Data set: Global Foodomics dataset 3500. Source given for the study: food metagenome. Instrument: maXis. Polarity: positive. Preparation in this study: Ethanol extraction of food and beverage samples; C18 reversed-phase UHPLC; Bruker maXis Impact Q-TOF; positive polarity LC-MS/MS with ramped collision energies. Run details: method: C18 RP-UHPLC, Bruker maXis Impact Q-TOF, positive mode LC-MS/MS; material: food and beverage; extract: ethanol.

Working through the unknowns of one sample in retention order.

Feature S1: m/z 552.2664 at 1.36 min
130.050,29% = C5H8NO3+
136.075,85% = C8H10NO+
147.076,29% = C5H11N2O3+
240.099,13%
241.083,44% = C10H13N2O5+
249.161,100%
250.167,13%
258.109,64% = C10H16N3O5+
276.115,24% = C5H18N5O8+
277.153,27% = C15H21N2O3+
Result: Likely formula C25H37N5O9 ([M+H]+, ion C25H38N5O9+). Confidence 0.99.
Candidates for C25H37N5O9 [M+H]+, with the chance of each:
CC(C)CC(NC(=O)C(N)Cc1ccc(O)cc1)C(=O)NC(CCC(=O)O)C(=O)NC(CCC(N)=O)C(=O)O (in silico) 0.07
CCC(C)C(NC(=O)C(N)Cc1ccc(O)cc1)C(=O)NC(CCC(=O)O)C(=O)NC(CCC(N)=O)C(=O)O (in silico) 0.03
none of these 0.90

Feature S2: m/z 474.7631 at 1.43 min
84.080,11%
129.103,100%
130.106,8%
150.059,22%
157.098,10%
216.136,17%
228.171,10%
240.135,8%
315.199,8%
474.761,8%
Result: Small ions: 84.080 C5H10N+.

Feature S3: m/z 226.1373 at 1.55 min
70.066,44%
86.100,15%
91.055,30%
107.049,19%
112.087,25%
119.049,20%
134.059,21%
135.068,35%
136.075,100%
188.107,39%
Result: Small ions: 112.087 C5H10N3+, 91.055 C7H7+, 70.066 C4H8N+.

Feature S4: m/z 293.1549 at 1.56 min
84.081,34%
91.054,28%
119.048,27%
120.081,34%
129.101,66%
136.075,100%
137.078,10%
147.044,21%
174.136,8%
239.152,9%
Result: Small ions: 91.054 C7H7+, 84.081 C5H10N+.

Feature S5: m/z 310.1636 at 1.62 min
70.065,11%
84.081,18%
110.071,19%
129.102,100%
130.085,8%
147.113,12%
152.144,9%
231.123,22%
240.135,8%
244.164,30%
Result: Small ions: 152.144 C10H18N+, 147.113 C6H15N2O2+, 110.071 C5H8N3+, 84.081 C5H10N+, 70.065 C4H8N+.

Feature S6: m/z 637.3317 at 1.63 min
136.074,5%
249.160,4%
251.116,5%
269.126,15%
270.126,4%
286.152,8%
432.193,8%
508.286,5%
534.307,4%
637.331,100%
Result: Losses from the precursor: C5H7NO3 to 508.286.

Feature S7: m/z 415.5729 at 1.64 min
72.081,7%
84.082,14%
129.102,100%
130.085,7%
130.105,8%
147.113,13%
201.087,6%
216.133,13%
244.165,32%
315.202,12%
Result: Small ions: 72.081 C4H10N+.

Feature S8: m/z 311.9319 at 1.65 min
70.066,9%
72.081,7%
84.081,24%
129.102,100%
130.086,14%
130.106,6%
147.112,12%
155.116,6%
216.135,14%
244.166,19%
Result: Small ions: 84.081 C5H10N+, 72.081 C4H10N+, 70.066 C4H8N+.

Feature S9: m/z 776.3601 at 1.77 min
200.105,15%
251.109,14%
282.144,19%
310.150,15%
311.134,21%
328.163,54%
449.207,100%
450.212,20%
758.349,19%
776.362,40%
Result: Losses from the precursor: H2O to 758.349.

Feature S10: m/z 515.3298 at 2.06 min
86.098,10%
147.075,8%
158.093,11% = C6H12N3O2+
175.120,28%
200.140,53% = C9H18N3O2+
228.133,12% = C10H18N3O3+
244.129,17%
271.176,14% = C12H23N4O3+
498.301,8% = C22H40N7O6+ (NH3 lost)
515.329,100% = C22H43N8O6+ (precursor)
Result: Likely formula C22H42N8O6 ([M+H]+, ion C22H43N8O6+). Confidence 0.75.

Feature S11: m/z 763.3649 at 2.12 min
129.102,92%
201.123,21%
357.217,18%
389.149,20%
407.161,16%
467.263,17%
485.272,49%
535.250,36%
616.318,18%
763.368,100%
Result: No confident match or formula.

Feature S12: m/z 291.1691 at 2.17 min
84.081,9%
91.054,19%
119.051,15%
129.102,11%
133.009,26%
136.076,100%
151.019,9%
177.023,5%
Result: Small ions: 91.054 C7H7+, 84.081 C5H10N+. Tentative formulas, best first: C16H23N2O3+ 0.11.

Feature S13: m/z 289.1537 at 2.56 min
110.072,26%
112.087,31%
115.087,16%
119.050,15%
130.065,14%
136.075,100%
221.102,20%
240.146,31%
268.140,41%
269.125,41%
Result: Small ions: 130.065 C9H8N+, 115.087 C5H11N2O+.

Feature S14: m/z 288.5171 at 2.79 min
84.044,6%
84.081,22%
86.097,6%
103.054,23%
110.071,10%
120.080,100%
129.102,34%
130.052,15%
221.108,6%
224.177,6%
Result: Small ions: 86.097 C5H12N+, 84.081 C5H10N+, 84.044 C4H6NO+.

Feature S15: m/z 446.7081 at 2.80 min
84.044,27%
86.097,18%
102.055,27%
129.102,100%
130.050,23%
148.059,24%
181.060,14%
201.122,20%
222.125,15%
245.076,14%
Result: Small ions: 130.050 C5H8NO3+, 102.055 C4H8NO2+, 86.097 C5H12N+, 84.044 C4H6NO+.

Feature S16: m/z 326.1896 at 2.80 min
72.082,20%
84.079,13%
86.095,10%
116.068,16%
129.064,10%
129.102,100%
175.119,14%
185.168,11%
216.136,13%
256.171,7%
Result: No confident match or formula.

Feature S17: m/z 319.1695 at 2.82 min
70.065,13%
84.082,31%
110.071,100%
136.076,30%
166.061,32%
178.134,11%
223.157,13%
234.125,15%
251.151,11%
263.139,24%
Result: Small ions: 84.082 C5H10N+, 70.065 C4H8N+.

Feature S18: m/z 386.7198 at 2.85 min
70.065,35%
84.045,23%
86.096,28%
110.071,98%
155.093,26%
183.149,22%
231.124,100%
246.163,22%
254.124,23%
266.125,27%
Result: Small ions: 110.071 C5H8N3+, 86.096 C5H12N+, 70.065 C4H8N+.

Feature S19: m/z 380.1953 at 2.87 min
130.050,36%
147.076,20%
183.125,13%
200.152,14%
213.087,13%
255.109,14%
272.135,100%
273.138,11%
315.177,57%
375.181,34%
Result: Small ions: 147.076 C5H11N2O3+, 130.050 C5H8NO3+.

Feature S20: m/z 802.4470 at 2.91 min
244.129,94%
245.133,10%
261.122,7% = C14H17N2O3+
299.208,12% = C14H27N4O3+
504.246,40% = C24H34N5O7+
505.250,11%
531.328,5%
559.326,21%
560.329,6%
802.446,100% = C38H60N9O10+ (precursor)
Result: [M+H]+ of C38H59N9O10; a weak lead is CC(NC(=O)C(N)CCCCN)C(=O)NC(C(=O)N1CCCC1C(=O)NC(Cc1ccc(O)cc1)C(=O)N1CCCC1C(=O)NC(CCC(N)=O)C(=O)O)C(C)C or something close to it. Confidence 0.52.
Candidates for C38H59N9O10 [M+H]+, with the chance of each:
CC(NC(=O)C(N)CCCCN)C(=O)NC(C(=O)N1CCCC1C(=O)NC(Cc1ccc(O)cc1)C(=O)N1CCCC1C(=O)NC(CCC(N)=O)C(=O)O)C(C)C 0.52
CC(N)C(=O)NC(CCCCN)C(=O)NC(C(=O)N1CCCC1C(=O)NC(Cc1ccc(O)cc1)C(=O)N1CCCC1C(=O)NC(CCC(N)=O)C(=O)O)C(C)C (in silico) 0.04
none of these 0.44

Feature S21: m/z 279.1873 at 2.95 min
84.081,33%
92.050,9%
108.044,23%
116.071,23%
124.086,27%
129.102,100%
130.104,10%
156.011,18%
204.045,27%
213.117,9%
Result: Small ions: 92.050 C6H6N+, 84.081 C5H10N+.

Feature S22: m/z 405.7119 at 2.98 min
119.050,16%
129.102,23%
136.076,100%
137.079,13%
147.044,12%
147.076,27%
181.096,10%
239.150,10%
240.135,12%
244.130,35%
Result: Small ions: 136.076 C8H10NO+.

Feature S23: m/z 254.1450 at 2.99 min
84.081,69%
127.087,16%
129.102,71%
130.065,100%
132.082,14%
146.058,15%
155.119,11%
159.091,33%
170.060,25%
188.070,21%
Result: Unknown.

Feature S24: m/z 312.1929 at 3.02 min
84.081,31% = C5H10N+
86.097,28% = C5H12N+
119.049,15% = C8H7O+ (C7H19N3O3 lost)
123.045,26%
129.103,100%
136.076,94% = C8H10NO+ (C7H16N2O3 lost)
151.086,15% = C8H11N2O+ (C7H15NO3 lost)
165.056,32%
173.127,29%
182.085,16% = C12H10N2+•
Result: Ion formula probably C15H26N3O4+. Confidence 0.65.
Candidates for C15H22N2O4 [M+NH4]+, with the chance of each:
2-(6-aminohexanoylamino)-3-(4-hydroxyphenyl)propanoic acid, NCCCCCC(=O)NC(Cc1ccc(O)cc1)C(=O)O 0.08
Ile-Tyr, CCC(C)C(N)C(=O)NC(Cc1ccc(O)cc1)C(=O)O 0.04
H-Leu-Tyr-OH, CC(C)CC(N)C(=O)NC(Cc1ccc(O)cc1)C(=O)O 0.04
none of these 0.84

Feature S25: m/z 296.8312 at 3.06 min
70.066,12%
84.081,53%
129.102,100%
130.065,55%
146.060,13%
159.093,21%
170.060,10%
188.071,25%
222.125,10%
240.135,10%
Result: Small ions: 84.081 C5H10N+.

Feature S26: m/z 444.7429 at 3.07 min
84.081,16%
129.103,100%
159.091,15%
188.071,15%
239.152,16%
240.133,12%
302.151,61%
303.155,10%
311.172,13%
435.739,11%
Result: Small ions: 159.091 C10H11N2+, 84.081 C5H10N+.

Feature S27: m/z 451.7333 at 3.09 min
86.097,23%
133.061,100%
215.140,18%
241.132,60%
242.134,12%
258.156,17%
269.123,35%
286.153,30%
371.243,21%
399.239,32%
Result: Small ions: 86.097 C5H12N+.

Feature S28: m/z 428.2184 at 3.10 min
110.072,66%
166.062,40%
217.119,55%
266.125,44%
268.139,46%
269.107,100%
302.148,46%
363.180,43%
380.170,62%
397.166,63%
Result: No annotation.

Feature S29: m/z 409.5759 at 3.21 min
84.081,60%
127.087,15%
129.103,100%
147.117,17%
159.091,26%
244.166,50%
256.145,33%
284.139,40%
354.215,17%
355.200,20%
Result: Small ions: 159.091 C10H11N2+, 147.117 C11H15+, 127.087 C6H11N2O+, 84.081 C5H10N+.

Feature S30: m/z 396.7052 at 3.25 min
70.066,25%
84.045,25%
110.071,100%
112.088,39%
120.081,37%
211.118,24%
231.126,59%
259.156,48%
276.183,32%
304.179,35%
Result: Small ions: 120.081 C8H10N+, 84.045 C4H6NO+, 70.066 C4H8N+.

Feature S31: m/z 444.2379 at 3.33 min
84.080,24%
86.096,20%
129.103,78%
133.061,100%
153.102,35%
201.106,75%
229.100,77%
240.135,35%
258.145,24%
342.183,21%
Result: Small ions: 153.102 C8H13N2O+, 86.096 C5H12N+, 84.080 C5H10N+.

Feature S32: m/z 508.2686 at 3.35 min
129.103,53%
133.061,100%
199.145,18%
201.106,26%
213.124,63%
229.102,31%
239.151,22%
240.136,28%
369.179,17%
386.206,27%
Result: Unknown.

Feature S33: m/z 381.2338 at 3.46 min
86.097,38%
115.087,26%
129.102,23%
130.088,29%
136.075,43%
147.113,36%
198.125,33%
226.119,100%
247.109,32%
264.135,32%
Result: Small ions: 115.087 C5H11N2O+, 86.097 C5H12N+.

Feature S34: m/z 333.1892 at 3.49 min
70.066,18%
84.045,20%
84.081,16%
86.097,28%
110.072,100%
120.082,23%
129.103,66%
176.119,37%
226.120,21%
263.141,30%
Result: Small ions: 120.082 C8H10N+, 86.097 C5H12N+, 84.081 C5H10N+, 84.045 C4H6NO+, 70.066 C4H8N+.
